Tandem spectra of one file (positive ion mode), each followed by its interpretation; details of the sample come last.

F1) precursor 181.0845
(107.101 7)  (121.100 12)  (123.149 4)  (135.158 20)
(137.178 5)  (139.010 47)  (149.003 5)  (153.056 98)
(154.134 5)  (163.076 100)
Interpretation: Best ion formula, uncertain: C10H13O3+. This scan alone may not settle the call. tR 11.2 min.
Peak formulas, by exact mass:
163.076: C10H11O2+ (H2O lost)
153.056: C8H9O3+ (C2H4 lost)

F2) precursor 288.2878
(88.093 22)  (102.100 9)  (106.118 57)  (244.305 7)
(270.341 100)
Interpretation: Best ion formula, uncertain: C17H38NO2+. This scan alone may not settle the call. Some main peaks are unassigned, so the spectrum may be mixed. tR 11.2 min.

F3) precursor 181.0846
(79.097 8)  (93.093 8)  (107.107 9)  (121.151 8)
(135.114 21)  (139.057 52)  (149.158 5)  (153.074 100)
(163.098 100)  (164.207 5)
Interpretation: Best ion formula, uncertain: C10H13O3+. This scan alone may not settle the call. Some main peaks are unassigned, so the spectrum may be mixed. tR 11.2 min.

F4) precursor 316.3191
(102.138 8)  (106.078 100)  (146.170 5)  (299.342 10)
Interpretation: Best ion formula, uncertain: C19H42NO2+. This scan alone may not settle the call. tR 11.3 min.

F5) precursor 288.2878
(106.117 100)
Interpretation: Best ion formula, uncertain: C17H38NO2+. This scan alone may not settle the call. Some main peaks are unassigned, so the spectrum may be mixed. tR 11.3 min.

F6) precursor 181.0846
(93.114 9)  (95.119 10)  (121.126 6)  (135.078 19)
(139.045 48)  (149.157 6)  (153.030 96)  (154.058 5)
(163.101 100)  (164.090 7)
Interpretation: Best ion formula, uncertain: C10H13O3+. This scan alone may not settle the call. Some main peaks are unassigned, so the spectrum may be mixed. tR 11.3 min.

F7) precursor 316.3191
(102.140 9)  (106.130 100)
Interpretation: Best ion formula, uncertain: C19H42NO2+. This scan alone may not settle the call. Some main peaks are unassigned, so the spectrum may be mixed. tR 11.3 min.

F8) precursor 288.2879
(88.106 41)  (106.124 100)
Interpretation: Best ion formula, uncertain: C17H38NO2+. This scan alone may not settle the call. Some main peaks are unassigned, so the spectrum may be mixed. tR 11.3 min.

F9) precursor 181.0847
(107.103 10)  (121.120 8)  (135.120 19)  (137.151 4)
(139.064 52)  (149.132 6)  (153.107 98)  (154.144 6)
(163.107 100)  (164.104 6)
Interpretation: Best ion formula, uncertain: C10H13O3+. This scan alone may not settle the call. Some main peaks are unassigned, so the spectrum may be mixed. tR 11.3 min.

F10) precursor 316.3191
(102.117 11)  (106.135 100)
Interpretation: Best ion formula, uncertain: C19H42NO2+. This scan alone may not settle the call. Some main peaks are unassigned, so the spectrum may be mixed. tR 11.3 min.

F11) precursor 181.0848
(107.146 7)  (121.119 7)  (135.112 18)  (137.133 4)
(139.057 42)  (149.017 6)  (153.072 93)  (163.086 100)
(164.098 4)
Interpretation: Best ion formula, uncertain: C10H13O3+. This scan alone may not settle the call. Some main peaks are unassigned, so the spectrum may be mixed. tR 11.3 min.

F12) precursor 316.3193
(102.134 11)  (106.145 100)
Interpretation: Best ion formula, uncertain: C19H42NO2+. This scan alone may not settle the call. Some main peaks are unassigned, so the spectrum may be mixed. tR 11.3 min.

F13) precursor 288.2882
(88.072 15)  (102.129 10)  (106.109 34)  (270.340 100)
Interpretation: Best ion formula, uncertain: C17H38NO2+. This scan alone may not settle the call. Some main peaks are unassigned, so the spectrum may be mixed. tR 11.3 min.

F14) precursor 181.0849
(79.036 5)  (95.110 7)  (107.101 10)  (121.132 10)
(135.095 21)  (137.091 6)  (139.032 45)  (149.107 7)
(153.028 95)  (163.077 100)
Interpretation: Best ion formula, uncertain: C10H13O3+. This scan alone may not settle the call. Some main peaks are unassigned, so the spectrum may be mixed. tR 11.3 min.

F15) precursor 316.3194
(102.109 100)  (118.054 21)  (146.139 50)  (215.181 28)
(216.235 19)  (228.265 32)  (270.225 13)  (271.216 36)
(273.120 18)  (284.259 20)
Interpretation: Best ion formula, uncertain: C19H42NO2+. This scan alone may not settle the call. Some main peaks are unassigned, so the spectrum may be mixed. tR 11.3 min.

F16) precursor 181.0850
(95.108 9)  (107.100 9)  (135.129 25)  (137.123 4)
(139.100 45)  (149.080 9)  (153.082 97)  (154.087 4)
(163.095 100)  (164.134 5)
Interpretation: Best ion formula, uncertain: C10H13O3+. This scan alone may not settle the call. Some main peaks are unassigned, so the spectrum may be mixed. tR 11.3 min.

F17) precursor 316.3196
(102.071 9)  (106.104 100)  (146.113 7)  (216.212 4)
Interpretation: Best ion formula, uncertain: C19H42NO2+. This scan alone may not settle the call. Some main peaks are unassigned, so the spectrum may be mixed. tR 11.3 min.

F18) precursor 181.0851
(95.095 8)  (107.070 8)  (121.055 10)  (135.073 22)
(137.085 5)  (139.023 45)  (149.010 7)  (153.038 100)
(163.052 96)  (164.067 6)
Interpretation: Best ion formula, uncertain: C10H13O3+. This scan alone may not settle the call. Some main peaks are unassigned, so the spectrum may be mixed. tR 11.3 min.

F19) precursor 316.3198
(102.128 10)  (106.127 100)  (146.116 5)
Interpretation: Best ion formula, uncertain: C19H42NO2+. This scan alone may not settle the call. Some main peaks are unassigned, so the spectrum may be mixed. tR 11.3 min.

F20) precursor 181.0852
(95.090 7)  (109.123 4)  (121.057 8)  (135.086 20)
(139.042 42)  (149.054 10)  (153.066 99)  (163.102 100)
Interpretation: Best ion formula, uncertain: C10H13O3+. This scan alone may not settle the call. Some main peaks are unassigned, so the spectrum may be mixed. tR 11.3 min.

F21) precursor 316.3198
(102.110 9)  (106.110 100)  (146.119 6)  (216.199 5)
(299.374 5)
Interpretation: Best ion formula, uncertain: C19H42NO2+. This scan alone may not settle the call. Some main peaks are unassigned, so the spectrum may be mixed. tR 11.4 min.

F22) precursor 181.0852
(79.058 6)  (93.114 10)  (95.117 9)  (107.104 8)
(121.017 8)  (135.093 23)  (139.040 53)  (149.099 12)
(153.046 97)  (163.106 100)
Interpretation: Best ion formula, uncertain: C10H13O3+. This scan alone may not settle the call. Some main peaks are unassigned, so the spectrum may be mixed. tR 11.4 min.

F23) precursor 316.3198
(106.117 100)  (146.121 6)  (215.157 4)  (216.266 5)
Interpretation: Best ion formula, uncertain: C19H42NO2+. This scan alone may not settle the call. Some main peaks are unassigned, so the spectrum may be mixed. tR 11.4 min.

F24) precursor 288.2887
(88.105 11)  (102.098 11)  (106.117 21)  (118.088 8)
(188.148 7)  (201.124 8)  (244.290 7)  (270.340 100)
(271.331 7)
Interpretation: Best ion formula, uncertain: C17H38NO2+. This scan alone may not settle the call. Some main peaks are unassigned, so the spectrum may be mixed. tR 11.4 min.

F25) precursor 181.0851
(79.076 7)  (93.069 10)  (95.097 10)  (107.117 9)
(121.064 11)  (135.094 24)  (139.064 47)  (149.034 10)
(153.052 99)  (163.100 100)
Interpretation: Best ion formula, uncertain: C10H13O3+. This scan alone may not settle the call. Some main peaks are unassigned, so the spectrum may be mixed. tR 11.4 min.

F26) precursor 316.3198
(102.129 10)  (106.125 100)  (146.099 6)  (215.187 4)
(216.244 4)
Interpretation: Best ion formula, uncertain: C19H42NO2+. This scan alone may not settle the call. Some main peaks are unassigned, so the spectrum may be mixed. tR 11.4 min.

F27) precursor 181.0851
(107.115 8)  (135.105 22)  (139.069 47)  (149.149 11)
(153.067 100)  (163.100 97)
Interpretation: Best ion formula, uncertain: C10H13O3+. This scan alone may not settle the call. Some main peaks are unassigned, so the spectrum may be mixed. tR 11.4 min.

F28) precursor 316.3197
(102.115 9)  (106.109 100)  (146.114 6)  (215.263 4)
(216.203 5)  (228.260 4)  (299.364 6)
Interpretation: Best ion formula, uncertain: C19H42NO2+. This scan alone may not settle the call. Some main peaks are unassigned, so the spectrum may be mixed. tR 11.4 min.

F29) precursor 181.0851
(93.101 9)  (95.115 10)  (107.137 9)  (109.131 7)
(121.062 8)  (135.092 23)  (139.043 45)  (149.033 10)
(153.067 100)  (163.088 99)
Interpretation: Best ion formula, uncertain: C10H13O3+. This scan alone may not settle the call. Some main peaks are unassigned, so the spectrum may be mixed. tR 11.4 min.

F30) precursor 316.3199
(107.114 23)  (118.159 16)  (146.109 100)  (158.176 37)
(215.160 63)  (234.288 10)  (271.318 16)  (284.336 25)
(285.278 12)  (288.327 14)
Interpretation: Best ion formula, uncertain: C19H42NO2+. This scan alone may not settle the call. Some main peaks are unassigned, so the spectrum may be mixed. tR 11.4 min.

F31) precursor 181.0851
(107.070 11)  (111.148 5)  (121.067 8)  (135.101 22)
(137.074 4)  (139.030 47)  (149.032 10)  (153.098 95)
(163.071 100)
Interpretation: Best ion formula, uncertain: C10H13O3+. This scan alone may not settle the call. Some main peaks are unassigned, so the spectrum may be mixed. tR 11.4 min.

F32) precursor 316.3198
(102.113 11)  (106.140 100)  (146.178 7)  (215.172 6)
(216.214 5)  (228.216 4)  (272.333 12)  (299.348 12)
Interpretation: Best ion formula, uncertain: C19H42NO2+. This scan alone may not settle the call. Some main peaks are unassigned, so the spectrum may be mixed. tR 11.4 min.

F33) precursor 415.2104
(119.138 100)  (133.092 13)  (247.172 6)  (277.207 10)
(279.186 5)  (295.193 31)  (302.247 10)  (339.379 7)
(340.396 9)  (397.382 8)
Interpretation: Best ion formula, uncertain: C22H32NaO6+. This scan alone may not settle the call. Some main peaks are unassigned, so the spectrum may be mixed. tR 11.4 min.

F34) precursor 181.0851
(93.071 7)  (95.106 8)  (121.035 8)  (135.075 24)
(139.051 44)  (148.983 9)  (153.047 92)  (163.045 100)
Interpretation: Best ion formula, uncertain: C10H13O3+. This scan alone may not settle the call. Some main peaks are unassigned, so the spectrum may be mixed. tR 11.4 min.

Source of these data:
Species: Homo sapiens
Instrument: LTQ Orbitrap Velos (Thermo Scientific)
Material: maternal plasma
Data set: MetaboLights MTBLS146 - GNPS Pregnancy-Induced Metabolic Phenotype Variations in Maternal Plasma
Keywords: Homo sapiens
MassIVE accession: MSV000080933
